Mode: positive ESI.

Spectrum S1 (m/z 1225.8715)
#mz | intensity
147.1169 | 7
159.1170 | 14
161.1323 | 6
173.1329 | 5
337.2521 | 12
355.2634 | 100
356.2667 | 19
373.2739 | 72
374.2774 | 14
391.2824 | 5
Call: Fragments with one fitting formula: 161.1323 C12H17+, 159.1170 C12H15+, 147.1169 C11H15+. It comes off at 235 s.

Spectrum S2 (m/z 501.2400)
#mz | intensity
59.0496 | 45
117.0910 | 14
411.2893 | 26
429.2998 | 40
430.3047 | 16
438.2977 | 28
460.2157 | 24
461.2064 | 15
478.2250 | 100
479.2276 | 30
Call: Fragments with one fitting formula: 59.0496 C3H7O+. It comes off at 239 s.

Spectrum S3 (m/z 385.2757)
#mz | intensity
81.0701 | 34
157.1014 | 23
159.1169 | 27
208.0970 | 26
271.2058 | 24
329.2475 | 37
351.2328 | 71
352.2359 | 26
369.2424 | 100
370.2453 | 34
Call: Best ion formula, uncertain: C25H37O3+. It comes off at 241 s.
Assigned peaks: 369.2424: C24H33O3+ loss of CH4 | 351.2328: C24H31O2+ loss of CH6O | 329.2475: C22H33O2+ loss of C3H4O | 271.2058: C19H27O+ | 159.1169: C12H15+ | 157.1014: C12H13+ | 81.0701: C6H9+

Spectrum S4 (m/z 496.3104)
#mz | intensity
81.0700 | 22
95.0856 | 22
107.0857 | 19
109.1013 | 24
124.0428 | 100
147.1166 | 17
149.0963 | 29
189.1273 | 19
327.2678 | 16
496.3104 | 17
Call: Likely formula C27H45NO5S ([M+H]+, ion C27H46NO5S+). Likely class: Steroids and steroid derivatives. It comes off at 241 s.
Assigned peaks: 496.3104: precursor | 327.2678: C23H35O+ | 189.1273: C13H17O+ | 149.0963: C10H13O+ | 147.1166: C11H15+ | 124.0428: C3H10NO2S+ | 109.1013: C8H13+ | 107.0857: C8H11+ | 95.0856: C7H11+ | 81.0700: C6H9+
Possible structures for C27H45NO5S [M+H]+ (probability): 14% CC(CCC(=O)NCCS(C)(=O)=O)C1CCC2C3C(=O)CC4CC(O)CCC4(C)C3CCC12C | 5% CC(CCC(=O)NCCS(C)(=O)=O)C1CCC2C3CCC4CC(O)CCC4(C)C3CC(=O)C12C (in silico) | 81% none of these

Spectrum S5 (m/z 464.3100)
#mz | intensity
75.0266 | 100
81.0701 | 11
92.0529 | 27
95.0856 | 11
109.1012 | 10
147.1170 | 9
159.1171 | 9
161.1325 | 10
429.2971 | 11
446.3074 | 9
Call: Fragments with one fitting formula: 161.1325 C12H17+, 159.1171 C12H15+, 147.1170 C11H15+, 109.1012 C8H13+, 95.0856 C7H11+, 81.0701 C6H9+. It comes off at 242 s.

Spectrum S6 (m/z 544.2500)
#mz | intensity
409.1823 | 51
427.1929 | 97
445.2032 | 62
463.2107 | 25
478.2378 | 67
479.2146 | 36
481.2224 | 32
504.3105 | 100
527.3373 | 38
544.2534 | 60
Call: Unassigned. It comes off at 243 s.

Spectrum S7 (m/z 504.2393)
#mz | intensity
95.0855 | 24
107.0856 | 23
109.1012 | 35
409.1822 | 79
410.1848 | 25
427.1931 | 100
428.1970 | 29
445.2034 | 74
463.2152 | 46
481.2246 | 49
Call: Fragments with one fitting formula: 109.1012 C8H13+, 107.0856 C8H11+, 95.0855 C7H11+. It comes off at 245 s.

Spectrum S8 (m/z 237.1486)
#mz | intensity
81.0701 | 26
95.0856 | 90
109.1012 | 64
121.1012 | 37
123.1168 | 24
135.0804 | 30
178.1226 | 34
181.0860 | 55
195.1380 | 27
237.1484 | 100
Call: The ion is C14H21O3+. A better scan would help confirm this. It comes off at 245 s.
Assigned peaks: 237.1484: precursor | 195.1380: C12H19O2+ loss of C2H2O | 181.0860: C10H13O3+ loss of C4H8 | 135.0804: C9H11O+ | 123.1168: C9H15+ | 109.1012: C8H13+ | 95.0856: C7H11+ | 81.0701: C6H9+

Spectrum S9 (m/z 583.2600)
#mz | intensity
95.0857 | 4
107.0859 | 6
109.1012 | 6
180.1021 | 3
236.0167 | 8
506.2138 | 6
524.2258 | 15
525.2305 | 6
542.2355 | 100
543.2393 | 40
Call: Fragments with one fitting formula: 109.1012 C8H13+, 107.0859 C8H11+. It comes off at 245 s.

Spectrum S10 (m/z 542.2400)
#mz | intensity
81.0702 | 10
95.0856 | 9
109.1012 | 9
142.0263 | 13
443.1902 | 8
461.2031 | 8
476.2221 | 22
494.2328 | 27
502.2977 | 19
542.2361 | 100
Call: Fragments with one fitting formula: 109.1012 C8H13+, 95.0856 C7H11+, 81.0702 C6H9+. It comes off at 250 s.

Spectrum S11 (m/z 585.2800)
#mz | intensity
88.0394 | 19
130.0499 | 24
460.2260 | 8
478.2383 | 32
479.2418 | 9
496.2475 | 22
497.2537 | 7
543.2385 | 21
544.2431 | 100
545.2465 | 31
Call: Fragments with one fitting formula: 130.0499 C5H8NO3+, 88.0394 C3H6NO2+. It comes off at 253 s.

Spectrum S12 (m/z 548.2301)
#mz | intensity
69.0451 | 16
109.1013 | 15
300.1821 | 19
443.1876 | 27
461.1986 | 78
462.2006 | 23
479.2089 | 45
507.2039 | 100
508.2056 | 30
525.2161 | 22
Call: Fragments with one fitting formula: 109.1013 C8H13+, 69.0451 C3H5N2+. It comes off at 254 s.

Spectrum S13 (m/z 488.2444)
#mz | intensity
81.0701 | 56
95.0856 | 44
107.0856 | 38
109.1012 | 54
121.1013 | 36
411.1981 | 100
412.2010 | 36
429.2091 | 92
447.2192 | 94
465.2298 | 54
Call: Fragments with one fitting formula: 109.1012 C8H13+, 107.0856 C8H11+, 95.0856 C7H11+, 81.0701 C6H9+. It comes off at 259 s.

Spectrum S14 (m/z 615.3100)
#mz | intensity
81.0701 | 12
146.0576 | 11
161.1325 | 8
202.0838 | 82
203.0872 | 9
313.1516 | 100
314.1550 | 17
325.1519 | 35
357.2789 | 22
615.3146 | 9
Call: Tentatively Urobilinogen, CCC1=C(C)C(Cc2[nH]c(Cc3[nH]c(CC4NC(=O)C(C)=C4CC)c(C)c3CCC(=O)O)c(CCC(=O)O)c2C)NC1=O (C33H44N4O6, [M+Na]+). Likely class: Tetrapyrroles and derivatives. It comes off at 264 s.
Assigned peaks: 615.3146: precursor | 202.0838: C10H13NNaO2+ | 161.1325: C12H17+ | 146.0576: C7H9NNaO+ | 81.0701: C6H9+
Possible structures for C33H44N4O6 [M+Na]+ (probability): 53% Urobilinogen, CCC1=C(C)C(Cc2[nH]c(Cc3[nH]c(CC4NC(=O)C(C)=C4CC)c(C)c3CCC(=O)O)c(CCC(=O)O)c2C)NC1=O | 16% CCC1=C(C)C(Cc2[nH]c(Cc3[nH]c(CC4NC(=O)C(CC)=C4C)c(C)c3CCC(=O)O)c(CCC(=O)O)c2C)NC1=O | 31% none of these

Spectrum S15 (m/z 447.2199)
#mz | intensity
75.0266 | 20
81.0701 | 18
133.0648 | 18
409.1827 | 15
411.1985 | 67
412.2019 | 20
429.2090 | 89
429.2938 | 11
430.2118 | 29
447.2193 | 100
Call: Best ion formula, uncertain: C28H31O5+. May be an in-source fragment. It comes off at 269 s.

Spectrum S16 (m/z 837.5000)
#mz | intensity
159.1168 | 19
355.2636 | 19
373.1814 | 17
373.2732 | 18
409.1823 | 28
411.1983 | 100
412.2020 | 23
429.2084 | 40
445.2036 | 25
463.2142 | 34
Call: Fragments with one fitting formula: 159.1168 C12H15+. It comes off at 272 s.

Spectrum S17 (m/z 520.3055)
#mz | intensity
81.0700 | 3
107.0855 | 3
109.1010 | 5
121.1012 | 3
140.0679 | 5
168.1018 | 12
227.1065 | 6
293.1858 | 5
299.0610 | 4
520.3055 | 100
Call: Fragments with one fitting formula: 109.1010 C8H13+, 107.0855 C8H11+, 81.0700 C6H9+. It comes off at 277 s.

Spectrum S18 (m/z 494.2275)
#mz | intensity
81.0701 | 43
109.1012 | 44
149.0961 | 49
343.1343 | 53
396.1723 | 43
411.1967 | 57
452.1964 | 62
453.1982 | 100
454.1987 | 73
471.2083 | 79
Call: Fragments with one fitting formula: 109.1012 C8H13+, 81.0701 C6H9+. It comes off at 278 s.

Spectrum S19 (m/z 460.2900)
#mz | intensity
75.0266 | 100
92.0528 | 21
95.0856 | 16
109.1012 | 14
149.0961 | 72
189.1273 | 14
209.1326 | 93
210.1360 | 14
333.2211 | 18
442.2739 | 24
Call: Fragments with one fitting formula: 109.1012 C8H13+, 95.0856 C7H11+. It comes off at 280 s.

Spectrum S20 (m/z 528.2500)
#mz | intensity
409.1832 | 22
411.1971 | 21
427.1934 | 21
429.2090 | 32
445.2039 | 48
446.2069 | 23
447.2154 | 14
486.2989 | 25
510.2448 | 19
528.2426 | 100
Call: No confident match or formula. It comes off at 292 s.

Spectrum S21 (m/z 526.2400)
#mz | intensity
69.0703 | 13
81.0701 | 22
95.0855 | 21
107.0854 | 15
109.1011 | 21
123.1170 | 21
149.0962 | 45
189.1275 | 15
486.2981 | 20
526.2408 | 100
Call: Fragments with one fitting formula: 123.1170 C9H15+, 109.1011 C8H13+, 107.0854 C8H11+, 95.0855 C7H11+, 81.0701 C6H9+, 69.0703 C5H9+. It comes off at 294 s.

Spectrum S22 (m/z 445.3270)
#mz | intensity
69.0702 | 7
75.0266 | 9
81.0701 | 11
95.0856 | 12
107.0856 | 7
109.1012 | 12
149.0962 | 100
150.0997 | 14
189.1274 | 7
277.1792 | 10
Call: Formula candidates: C23H45N2O6+, score 0.22. Fragments with one fitting formula: 109.1012 C8H13+, 107.0856 C8H11+, 95.0856 C7H11+, 81.0701 C6H9+, 69.0702 C5H9+. It comes off at 295 s.

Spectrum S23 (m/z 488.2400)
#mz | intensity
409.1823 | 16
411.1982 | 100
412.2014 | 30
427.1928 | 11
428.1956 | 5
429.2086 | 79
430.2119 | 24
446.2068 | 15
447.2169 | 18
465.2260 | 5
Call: Formula candidates: C30H34NO5+, score 0.09. It comes off at 297 s.

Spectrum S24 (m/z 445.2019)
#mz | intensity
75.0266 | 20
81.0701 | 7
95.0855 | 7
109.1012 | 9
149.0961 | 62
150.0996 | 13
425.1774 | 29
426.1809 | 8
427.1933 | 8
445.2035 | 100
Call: Neutral losses: H2O to 427.1933. Fragments with one fitting formula: 109.1012 C8H13+, 95.0855 C7H11+, 81.0701 C6H9+. It comes off at 299 s.

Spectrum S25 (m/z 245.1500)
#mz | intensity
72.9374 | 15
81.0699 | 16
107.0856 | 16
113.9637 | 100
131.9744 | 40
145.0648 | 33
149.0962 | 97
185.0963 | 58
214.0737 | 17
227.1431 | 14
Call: Best ion formula, uncertain: C11H21N2O4+. This spectrum alone may not be enough to confirm it. Some main peaks are unassigned, so the spectrum may be mixed. It comes off at 302 s.

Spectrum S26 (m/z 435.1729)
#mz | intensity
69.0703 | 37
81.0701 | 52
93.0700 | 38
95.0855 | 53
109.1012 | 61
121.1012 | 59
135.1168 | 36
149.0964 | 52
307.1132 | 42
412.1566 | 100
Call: Fragments with one fitting formula: 135.1168 C10H15+, 109.1012 C8H13+, 95.0855 C7H11+, 93.0700 C7H9+, 81.0701 C6H9+, 69.0703 C5H9+. It comes off at 303 s.

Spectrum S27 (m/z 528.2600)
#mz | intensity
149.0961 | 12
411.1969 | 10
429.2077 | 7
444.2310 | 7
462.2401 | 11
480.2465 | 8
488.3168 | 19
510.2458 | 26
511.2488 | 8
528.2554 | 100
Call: No confident match or formula. It comes off at 303 s.

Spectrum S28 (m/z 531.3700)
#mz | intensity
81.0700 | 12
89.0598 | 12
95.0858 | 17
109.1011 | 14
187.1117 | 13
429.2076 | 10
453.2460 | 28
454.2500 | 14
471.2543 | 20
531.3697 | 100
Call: Fragments with one fitting formula: 109.1011 C8H13+, 95.0858 C7H11+, 89.0598 C4H9O2+, 81.0700 C6H9+. Commonly read as 89.0598 (polyethylene glycol unit), though other structures fit. It comes off at 305 s.

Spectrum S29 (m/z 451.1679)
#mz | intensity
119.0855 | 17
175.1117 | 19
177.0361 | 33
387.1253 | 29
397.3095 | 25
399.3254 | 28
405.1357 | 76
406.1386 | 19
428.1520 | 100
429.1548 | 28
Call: Fragments with one fitting formula: 119.0855 C9H11+. It comes off at 307 s.

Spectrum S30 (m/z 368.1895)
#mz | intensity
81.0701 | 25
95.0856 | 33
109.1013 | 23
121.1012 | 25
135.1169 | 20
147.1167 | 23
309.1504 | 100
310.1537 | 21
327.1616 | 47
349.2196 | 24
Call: Formula candidates: C19H30NO4S+, score 0.50. Fragments with one fitting formula: 147.1167 C11H15+, 135.1169 C10H15+, 109.1013 C8H13+, 95.0856 C7H11+, 81.0701 C6H9+. It comes off at 309 s.

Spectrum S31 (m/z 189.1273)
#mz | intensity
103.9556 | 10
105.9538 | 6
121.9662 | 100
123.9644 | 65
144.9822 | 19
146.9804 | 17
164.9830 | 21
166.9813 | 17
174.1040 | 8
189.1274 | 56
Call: The ion is C13H17O+. A better scan would help confirm this. Some main peaks are unassigned, so the spectrum may be mixed. It comes off at 311 s.

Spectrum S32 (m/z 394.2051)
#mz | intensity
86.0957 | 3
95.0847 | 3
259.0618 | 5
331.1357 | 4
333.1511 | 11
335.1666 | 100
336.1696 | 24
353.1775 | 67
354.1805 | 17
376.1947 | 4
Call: Formula candidates: C21H32NO4S+, score 0.40. It comes off at 318 s.

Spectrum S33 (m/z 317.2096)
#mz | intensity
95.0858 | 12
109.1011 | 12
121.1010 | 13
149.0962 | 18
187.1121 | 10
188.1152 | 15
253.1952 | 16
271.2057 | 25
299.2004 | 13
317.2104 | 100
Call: The ion is C18H30NaO3+. Likely class: Fatty Acyls. Another ion of the same compound would help confirm this. It comes off at 319 s.
Assigned peaks: 317.2104: precursor | 149.0962: C10H13O+ | 109.1011: C8H13+ | 95.0858: C7H11+

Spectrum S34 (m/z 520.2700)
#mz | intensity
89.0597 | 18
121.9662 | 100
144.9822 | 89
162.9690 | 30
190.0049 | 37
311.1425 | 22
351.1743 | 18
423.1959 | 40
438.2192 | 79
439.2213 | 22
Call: Fragments with one fitting formula: 89.0597 C4H9O2+. Commonly read as 89.0597 (polyethylene glycol unit), though other structures fit. It comes off at 322 s.

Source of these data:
Species: Rattus norvegicus
Mass spectrometer: Q Exactive
Material: feces
Data set: ONR RatStudy
